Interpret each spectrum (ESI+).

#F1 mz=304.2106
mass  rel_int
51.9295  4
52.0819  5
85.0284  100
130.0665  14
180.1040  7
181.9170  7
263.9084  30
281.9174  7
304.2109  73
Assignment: The ion is C15H30NO5+. A better scan would help confirm this. tR 2.3 min.
Annotated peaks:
304.2109 C15H30NO5+ (precursor)
85.0284 C4H5O2+

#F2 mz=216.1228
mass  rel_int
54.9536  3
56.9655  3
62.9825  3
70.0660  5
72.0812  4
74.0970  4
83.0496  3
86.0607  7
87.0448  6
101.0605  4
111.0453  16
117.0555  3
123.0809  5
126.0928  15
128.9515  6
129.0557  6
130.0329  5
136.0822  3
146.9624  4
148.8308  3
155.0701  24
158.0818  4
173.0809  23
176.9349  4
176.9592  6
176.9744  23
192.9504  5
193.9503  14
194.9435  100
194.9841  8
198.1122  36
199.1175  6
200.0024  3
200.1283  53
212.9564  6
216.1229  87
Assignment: Ion formula probably C10H18NO4+. A better scan would help confirm this. tR 2.2 min.

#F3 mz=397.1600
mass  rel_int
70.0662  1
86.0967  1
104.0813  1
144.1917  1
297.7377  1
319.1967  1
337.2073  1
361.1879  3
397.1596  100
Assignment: Low-mass fragments fit 104.0813 C3H10N3O+, 86.0967 C5H12N+. No formula scored well. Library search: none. tR 2.3 min.

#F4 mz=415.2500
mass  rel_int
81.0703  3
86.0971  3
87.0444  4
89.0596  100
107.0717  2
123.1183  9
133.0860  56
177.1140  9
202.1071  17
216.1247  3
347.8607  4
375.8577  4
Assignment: Likely Nonaethylene glycol, OCCOCCOCCOCCOCCOCCOCCOCCOCCO (C18H38O10, [M+H]+). tR 2.1 min.
Ranked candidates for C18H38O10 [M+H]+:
83% Nonaethylene glycol, OCCOCCOCCOCCOCCOCCOCCOCCOCCO
17% something else
Annotated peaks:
133.0860 C6H13O3+
89.0596 C4H9O2+
87.0444 C4H7O2+

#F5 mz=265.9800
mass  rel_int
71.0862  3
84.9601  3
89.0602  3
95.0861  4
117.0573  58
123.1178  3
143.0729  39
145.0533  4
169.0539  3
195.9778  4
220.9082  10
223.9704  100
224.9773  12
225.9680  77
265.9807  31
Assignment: Ion formula probably C11H9BrNO2+. tR 2.1 min.
Annotated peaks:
265.9807 C11H9BrNO2+ (precursor)
224.9773 C9H8BrNO+•
223.9704 C9H7BrNO+ (loss of C2H2O)
143.0729 C10H9N+•
117.0573 C8H7N+•

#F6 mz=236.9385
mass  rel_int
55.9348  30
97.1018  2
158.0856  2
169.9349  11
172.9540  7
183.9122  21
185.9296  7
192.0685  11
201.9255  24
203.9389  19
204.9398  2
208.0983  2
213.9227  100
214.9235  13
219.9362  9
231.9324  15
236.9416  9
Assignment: Reads as inorganic or metal-containing ion. tR 2.1 min.

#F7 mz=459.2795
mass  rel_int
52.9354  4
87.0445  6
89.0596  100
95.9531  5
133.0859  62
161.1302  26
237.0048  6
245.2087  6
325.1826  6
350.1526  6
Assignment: Likely decaethylene glycol, OCCOCCOCCOCCOCCOCCOCCOCCOCCOCCO (C20H42O11, [M+H]+). tR 2.2 min.
Ranked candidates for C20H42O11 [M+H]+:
87% decaethylene glycol, OCCOCCOCCOCCOCCOCCOCCOCCOCCOCCO
13% something else
Annotated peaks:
133.0859 C6H13O3+
89.0596 C4H9O2+
87.0445 C4H7O2+

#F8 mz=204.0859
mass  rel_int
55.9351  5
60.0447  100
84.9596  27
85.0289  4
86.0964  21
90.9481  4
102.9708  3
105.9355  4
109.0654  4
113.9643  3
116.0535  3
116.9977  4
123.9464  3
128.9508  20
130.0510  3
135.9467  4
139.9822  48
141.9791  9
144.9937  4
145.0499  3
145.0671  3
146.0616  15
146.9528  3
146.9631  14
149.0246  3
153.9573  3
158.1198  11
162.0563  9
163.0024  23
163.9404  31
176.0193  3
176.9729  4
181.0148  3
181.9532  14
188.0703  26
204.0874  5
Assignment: Ion formula probably C8H14NO5+. A better scan would help confirm this. Much of the strong signal is not assigned to this ion. tR 2.1 min.

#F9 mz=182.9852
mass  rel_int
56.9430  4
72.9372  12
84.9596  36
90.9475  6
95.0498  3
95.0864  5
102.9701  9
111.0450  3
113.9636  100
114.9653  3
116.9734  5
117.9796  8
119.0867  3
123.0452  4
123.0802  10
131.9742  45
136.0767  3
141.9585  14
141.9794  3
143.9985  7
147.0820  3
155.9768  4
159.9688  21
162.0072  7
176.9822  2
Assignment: Reads as inorganic or metal-containing ion. tR 2.2 min.

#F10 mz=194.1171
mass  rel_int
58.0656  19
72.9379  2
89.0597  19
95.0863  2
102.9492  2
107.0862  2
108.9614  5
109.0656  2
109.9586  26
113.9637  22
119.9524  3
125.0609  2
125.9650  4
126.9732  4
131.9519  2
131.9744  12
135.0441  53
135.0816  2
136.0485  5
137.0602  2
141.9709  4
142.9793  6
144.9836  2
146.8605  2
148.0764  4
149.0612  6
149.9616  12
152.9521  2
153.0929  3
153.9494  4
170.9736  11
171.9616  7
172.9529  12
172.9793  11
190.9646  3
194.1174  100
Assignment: Ion formula probably C11H16NO2+. tR 2.1 min.

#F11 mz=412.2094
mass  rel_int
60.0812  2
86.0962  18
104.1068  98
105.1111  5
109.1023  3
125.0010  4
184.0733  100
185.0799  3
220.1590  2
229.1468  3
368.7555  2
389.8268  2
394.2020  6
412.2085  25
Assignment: A weak lead: LPC 9:1;O, C17H34NO8P, [M+H]+. tR 2.2 min.
Annotated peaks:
412.2085 C17H35NO8P+ (precursor)
184.0733 C5H15NO4P+
104.1068 C5H14NO+
86.0962 C5H12N+

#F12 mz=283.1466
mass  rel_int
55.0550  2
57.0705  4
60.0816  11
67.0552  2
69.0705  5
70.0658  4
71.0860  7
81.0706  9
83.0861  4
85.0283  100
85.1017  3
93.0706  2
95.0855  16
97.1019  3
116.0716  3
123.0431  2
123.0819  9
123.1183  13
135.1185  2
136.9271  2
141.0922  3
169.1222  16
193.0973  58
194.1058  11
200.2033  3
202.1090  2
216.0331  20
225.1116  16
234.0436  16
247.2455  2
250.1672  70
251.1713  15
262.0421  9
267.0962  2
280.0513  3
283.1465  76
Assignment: Low-mass fragments fit 95.0855 C7H11+, 85.0283 C4H5O2+, 81.0706 C6H9+, 71.0860 C5H11+, 60.0816 C3H10N+. Tentative formulas, best first: C14H23N2O2S+ (score 0.29, explains 68%). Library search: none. tR 2.2 min.

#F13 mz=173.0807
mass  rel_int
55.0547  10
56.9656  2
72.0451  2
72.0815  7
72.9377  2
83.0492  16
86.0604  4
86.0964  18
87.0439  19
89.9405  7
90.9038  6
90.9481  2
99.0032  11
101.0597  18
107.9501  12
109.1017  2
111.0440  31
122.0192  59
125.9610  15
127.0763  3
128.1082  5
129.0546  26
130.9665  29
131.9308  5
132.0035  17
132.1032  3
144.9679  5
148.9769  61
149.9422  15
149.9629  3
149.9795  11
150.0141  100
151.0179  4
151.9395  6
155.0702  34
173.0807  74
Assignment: Losses from the precursor: H2O to 155.0702. Low-mass fragments fit 87.0439 C4H7O2+, 55.0547 C4H7+. No formula scored well. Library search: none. tR 2.2 min.

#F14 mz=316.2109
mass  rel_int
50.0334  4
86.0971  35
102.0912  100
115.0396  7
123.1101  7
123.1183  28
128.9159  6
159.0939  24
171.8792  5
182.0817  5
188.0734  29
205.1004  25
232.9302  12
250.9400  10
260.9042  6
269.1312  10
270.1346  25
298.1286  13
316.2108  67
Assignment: The ion is C16H30NO5+. A better scan would help confirm this. tR 2.2 min.

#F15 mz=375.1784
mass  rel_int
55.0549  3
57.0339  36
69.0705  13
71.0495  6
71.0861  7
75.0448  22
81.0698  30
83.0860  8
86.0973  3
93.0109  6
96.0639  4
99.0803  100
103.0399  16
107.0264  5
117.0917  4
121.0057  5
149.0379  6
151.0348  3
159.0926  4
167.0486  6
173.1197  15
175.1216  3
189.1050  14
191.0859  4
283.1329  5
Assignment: Low-mass fragments fit 103.0399 C4H7O3+, 83.0860 C6H11+, 81.0698 C6H9+, 75.0448 C3H7O2+, 71.0861 C5H11+, 71.0495 C4H7O+, 69.0705 C5H9+, 57.0339 C3H5O+. No formula scored well. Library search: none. tR 2.3 min.

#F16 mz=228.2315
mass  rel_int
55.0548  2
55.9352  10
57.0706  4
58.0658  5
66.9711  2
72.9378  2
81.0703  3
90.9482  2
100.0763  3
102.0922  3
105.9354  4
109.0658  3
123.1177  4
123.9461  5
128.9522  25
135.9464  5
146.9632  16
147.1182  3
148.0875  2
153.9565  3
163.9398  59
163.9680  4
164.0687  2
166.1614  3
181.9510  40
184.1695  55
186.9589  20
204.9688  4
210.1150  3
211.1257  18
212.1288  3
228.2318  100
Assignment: Ion formula probably C14H30NO+. Much of the strong signal is not assigned to this ion. tR 2.1 min.

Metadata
Species: Homo sapiens
MS platform: Q Exactive
Study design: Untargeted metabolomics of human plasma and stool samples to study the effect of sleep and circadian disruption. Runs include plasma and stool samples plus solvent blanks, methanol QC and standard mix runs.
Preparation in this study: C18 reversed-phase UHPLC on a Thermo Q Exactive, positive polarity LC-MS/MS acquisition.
Material: blood plasma
Method: C18 RP-UHPLC, positive mode, Q Exactive
Project: ONR HumanStudy
